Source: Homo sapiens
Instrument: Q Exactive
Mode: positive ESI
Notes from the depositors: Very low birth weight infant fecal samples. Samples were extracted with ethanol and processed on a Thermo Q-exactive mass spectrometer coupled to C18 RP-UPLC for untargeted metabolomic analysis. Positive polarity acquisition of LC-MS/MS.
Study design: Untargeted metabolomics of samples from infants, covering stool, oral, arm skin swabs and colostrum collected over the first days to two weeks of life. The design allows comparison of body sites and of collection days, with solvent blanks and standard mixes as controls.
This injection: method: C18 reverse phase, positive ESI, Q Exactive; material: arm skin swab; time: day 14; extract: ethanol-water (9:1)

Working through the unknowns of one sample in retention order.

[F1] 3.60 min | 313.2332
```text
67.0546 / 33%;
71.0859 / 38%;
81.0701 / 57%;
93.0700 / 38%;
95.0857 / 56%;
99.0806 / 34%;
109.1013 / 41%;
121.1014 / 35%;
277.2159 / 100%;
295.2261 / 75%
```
Small ions: 109.1013 C8H13+, 95.0857 C7H11+, 93.0700 C7H9+, 81.0701 C6H9+, 71.0859 C5H11+, 67.0546 C5H7+.

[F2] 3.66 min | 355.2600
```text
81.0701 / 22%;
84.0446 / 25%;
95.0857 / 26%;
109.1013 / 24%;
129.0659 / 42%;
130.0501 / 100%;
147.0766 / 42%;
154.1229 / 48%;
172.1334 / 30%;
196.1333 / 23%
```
Likely the lipid FA 14:1 amide of glutamine (C19H34N2O4, [M+H]+).
Peak assignments: 81.0701 = C6H9+ | 84.0446 = C4H6NO+ | 95.0857 = C7H11+ | 109.1013 = C8H13+ | 129.0659 = C5H9N2O2+ | 130.0501 = C5H8NO3+ | 147.0766 = C5H11N2O3+ | 154.1229 = C9H16NO+ | 172.1334 = C9H18NO2+ loss of C10H17NO2 | 196.1333 = C11H18NO2+ loss of C8H17NO2

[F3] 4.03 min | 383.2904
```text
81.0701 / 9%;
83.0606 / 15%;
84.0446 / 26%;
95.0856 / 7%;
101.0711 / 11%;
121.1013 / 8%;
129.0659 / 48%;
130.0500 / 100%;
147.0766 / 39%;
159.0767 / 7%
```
A weak lead: FA 16:1 amide of glutamine, C21H38N2O4, [M+H]+.
Peak assignments: 81.0701 = C6H9+ | 83.0606 = C4H7N2+ | 84.0446 = C4H6NO+ | 95.0856 = C7H11+ | 101.0711 = C4H9N2O+ | 129.0659 = C5H9N2O2+ | 130.0500 = C5H8NO3+ | 147.0766 = C5H11N2O3+ | 159.0767 = C6H11N2O3+

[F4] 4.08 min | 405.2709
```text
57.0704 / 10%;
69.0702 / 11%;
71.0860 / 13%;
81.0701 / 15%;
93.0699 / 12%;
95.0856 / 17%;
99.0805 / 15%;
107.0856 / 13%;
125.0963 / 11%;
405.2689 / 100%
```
Tentative formulas, best first: C18H37N4O6+ (score 0.65, explains 100%). If right, neutral C18H36N4O6, [M+H]+. Under C18H37N4O6+: fragment formulas: 107.0856 C8H11+, 99.0805 C6H11O+, 95.0856 C7H11+, 93.0699 C7H9+, 81.0701 C6H9+, 71.0860 C5H11+, 69.0702 C5H9+, 57.0704 C4H9+.

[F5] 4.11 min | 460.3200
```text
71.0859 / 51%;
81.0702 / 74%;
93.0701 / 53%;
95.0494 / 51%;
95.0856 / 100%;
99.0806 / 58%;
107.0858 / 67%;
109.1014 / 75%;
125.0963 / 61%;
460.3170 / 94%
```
Tentative formulas, best first: C31H42NO2+ (score 0.52, explains 100%). Under C31H42NO2+: fragment formulas: 109.1014 C8H13+, 107.0858 C8H11+, 99.0806 C6H11O+, 95.0856 C7H11+, 95.0494 C6H7O+, 93.0701 C7H9+, 81.0702 C6H9+, 71.0859 C5H11+.

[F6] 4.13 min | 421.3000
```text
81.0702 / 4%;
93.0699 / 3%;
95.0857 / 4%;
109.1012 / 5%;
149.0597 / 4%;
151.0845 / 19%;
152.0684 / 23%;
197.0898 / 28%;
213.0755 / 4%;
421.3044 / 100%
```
Small ions: 109.1012 C8H13+, 95.0857 C7H11+, 93.0699 C7H9+, 81.0702 C6H9+.

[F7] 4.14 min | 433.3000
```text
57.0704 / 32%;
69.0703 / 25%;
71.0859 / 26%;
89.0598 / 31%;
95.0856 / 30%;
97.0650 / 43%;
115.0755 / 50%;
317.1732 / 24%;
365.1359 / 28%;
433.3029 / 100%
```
Small ions: 95.0856 C7H11+, 89.0598 C4H9O2+, 71.0859 C5H11+, 69.0703 C5H9+, 57.0704 C4H9+. Commonly read as 89.0598 (polyethylene glycol unit), though other structures fit.

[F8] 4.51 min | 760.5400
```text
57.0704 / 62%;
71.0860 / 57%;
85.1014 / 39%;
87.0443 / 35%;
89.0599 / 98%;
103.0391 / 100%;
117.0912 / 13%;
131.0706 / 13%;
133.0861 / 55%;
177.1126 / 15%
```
[M+NH4]+ of C37H74O14; a weak lead is CCCCCCCCCCCCCOCCOCCOCCOCCOCCOCCOCCOCCOCCOCCOCCOCC(=O)O or something close to it.
Chance of each structure for C37H74O14 [M+NH4]+: CCCCCCCCCCCCCOCCOCCOCCOCCOCCOCCOCCOCCOCCOCCOCCOCC(=O)O: 0.56 | none of these: 0.44
Peak assignments: 57.0704 = C4H9+ | 71.0860 = C5H11+ | 85.1014 = C6H13+ | 87.0443 = C4H7O2+ | 89.0599 = C4H9O2+ | 103.0391 = C4H7O3+ | 117.0912 = C6H13O2+ | 131.0706 = C6H11O3+ | 133.0861 = C6H13O3+ | 177.1126 = C8H17O4+

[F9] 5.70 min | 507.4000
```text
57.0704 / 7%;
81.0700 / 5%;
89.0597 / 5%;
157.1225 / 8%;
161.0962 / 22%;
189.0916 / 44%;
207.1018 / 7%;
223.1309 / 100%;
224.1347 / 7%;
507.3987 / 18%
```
Small ions: 89.0597 C4H9O2+, 57.0704 C4H9+.

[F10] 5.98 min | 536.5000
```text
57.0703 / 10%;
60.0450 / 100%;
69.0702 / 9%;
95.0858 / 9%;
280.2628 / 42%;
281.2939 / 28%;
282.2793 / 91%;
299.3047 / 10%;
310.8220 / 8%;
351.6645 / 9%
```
Small ions: 95.0858 C7H11+, 69.0702 C5H9+, 60.0450 C2H6NO+, 57.0703 C4H9+. Tentative formulas, best first: C34H66NO3+ (score 0.21, explains 69%).

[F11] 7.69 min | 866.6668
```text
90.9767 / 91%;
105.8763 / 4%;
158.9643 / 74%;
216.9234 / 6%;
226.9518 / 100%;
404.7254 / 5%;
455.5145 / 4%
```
Ion formula C48H93NNaO10+; adduct and structure open. This ion alone may not settle the call. Some main peaks are unassigned, so the spectrum may be mixed.
